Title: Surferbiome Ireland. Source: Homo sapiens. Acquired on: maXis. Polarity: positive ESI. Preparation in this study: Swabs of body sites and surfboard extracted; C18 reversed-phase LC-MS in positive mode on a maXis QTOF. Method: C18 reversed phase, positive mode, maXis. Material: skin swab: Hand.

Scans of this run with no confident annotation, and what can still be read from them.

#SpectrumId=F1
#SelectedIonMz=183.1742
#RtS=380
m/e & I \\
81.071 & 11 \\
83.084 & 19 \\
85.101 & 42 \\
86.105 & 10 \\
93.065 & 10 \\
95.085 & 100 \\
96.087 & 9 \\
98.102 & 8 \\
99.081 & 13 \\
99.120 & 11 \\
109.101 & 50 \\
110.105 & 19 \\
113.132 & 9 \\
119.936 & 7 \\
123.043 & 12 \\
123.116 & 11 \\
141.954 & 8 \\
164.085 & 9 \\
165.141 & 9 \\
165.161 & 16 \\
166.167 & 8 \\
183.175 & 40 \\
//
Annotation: C12H23O+; most likely C12H22O as [M+H]+. No structure assigned. This scan alone may not settle the call.
Assigned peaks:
  85.101 = C6H13+
  95.085 = C7H11+
  99.081 = C6H11O+
  109.101 = C8H13+
  113.132 = C8H17+
  183.175 = C12H23O+ precursor
Possible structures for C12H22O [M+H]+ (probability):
  Geosmin, CC1CCCC2(C)CCCCC12O: 0.05
  other: 0.95

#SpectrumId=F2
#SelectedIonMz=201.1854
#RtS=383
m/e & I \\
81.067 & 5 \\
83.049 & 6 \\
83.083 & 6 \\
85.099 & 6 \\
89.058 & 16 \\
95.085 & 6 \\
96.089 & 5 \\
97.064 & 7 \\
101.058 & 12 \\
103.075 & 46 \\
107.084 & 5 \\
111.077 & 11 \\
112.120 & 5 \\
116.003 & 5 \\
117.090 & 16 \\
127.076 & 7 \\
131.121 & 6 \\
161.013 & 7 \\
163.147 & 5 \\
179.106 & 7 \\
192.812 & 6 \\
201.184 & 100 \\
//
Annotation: The ion is C12H25O2+.

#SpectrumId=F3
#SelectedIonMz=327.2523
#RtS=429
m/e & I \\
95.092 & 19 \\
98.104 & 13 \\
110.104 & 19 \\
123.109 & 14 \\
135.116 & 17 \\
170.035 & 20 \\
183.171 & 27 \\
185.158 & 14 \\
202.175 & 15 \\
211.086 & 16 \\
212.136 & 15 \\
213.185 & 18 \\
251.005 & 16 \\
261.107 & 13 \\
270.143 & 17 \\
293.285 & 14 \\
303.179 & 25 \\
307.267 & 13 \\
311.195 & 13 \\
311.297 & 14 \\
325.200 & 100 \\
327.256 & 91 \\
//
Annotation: Unassigned.

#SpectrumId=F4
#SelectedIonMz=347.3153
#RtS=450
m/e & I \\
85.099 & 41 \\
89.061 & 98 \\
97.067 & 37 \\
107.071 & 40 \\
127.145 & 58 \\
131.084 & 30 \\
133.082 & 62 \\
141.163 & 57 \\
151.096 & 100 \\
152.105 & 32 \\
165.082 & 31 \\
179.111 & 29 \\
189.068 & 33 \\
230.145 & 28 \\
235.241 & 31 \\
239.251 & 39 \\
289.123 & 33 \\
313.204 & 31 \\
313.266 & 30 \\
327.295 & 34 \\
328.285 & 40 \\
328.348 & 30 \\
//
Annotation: Best ion formula, uncertain: C20H43O4+. This scan alone may not settle the call. Much of the strong signal is not assigned to this ion.

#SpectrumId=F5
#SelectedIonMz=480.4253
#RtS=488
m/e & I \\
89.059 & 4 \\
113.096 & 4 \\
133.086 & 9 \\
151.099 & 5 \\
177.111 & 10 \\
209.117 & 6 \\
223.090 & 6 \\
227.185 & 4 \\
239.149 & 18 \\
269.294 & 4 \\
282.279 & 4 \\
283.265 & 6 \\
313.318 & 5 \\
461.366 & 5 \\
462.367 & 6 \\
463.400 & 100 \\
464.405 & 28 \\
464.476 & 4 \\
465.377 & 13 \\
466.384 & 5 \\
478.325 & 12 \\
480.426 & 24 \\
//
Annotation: C26H58NO6+; most likely C26H54O6 as [M+NH4]+. No structure assigned. Likely class: Organooxygen compounds. This scan alone may not settle the call.
Assigned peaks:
  113.096 = C7H13O+
  239.149 = C10H23O6+
  463.400 = C26H55O6+
  480.426 = C26H58NO6+ precursor
Possible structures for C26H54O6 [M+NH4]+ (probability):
  2-[2-[2-[2-(2-hexadecoxyethoxy)ethoxy]ethoxy]ethoxy]ethanol, CCCCCCCCCCCCCCCCOCCOCCOCCOCCOCCO: 0.42
  other: 0.58

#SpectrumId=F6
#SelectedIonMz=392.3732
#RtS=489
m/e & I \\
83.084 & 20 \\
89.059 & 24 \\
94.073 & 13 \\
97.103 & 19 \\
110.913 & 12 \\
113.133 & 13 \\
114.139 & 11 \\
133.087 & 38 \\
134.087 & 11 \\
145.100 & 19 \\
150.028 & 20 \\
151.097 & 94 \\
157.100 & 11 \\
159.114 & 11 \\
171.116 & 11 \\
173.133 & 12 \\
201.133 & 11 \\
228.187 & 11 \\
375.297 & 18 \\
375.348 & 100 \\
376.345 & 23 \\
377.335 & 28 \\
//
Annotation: Best ion formula, uncertain: C22H50NO4+. This scan alone may not settle the call.

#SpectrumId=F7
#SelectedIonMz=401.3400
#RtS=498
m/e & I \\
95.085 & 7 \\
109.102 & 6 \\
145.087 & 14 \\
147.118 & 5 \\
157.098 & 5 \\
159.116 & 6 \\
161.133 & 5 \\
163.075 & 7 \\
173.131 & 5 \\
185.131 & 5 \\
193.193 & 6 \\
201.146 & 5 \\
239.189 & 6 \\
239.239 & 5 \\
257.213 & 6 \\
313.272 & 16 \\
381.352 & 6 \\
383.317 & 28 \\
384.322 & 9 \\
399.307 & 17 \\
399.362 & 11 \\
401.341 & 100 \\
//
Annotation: Best ion formula, uncertain: C27H45O2+. This scan alone may not settle the call.

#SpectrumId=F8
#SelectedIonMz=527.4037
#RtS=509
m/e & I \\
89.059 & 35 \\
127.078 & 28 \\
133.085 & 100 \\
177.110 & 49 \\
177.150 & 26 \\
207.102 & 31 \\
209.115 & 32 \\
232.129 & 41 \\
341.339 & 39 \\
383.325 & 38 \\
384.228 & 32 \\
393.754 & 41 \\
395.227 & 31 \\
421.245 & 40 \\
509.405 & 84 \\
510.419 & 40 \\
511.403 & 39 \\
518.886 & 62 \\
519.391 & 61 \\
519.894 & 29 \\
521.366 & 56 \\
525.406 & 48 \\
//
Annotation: By mass alone: 89.059 C4H9O2+. Possible markers: 89.059 (polyethylene glycol unit).
